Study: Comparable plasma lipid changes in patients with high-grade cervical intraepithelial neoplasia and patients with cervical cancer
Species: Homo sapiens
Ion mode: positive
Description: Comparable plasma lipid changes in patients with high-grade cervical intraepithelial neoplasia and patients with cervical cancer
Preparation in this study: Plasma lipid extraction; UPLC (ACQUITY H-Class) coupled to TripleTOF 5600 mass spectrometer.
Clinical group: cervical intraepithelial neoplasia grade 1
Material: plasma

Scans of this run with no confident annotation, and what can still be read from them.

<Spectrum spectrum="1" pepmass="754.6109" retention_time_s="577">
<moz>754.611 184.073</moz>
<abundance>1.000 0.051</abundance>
<label>"C44H85NO6P+ (precursor)" "C5H15NO4P+"</label>
</Spectrum>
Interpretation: Tentative composition C44H85NO6P+. (p = 0.81)

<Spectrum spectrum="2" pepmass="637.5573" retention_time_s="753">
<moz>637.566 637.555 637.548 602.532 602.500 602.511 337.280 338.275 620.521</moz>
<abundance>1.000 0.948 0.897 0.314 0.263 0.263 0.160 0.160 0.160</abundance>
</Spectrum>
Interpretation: Tentative composition C39H74NO5+. What was isolated is the M+1 isotope of that ion.

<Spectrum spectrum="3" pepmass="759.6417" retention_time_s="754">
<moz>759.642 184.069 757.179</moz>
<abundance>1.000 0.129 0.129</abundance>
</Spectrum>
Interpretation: Tentative composition C43H88N2O6P+.
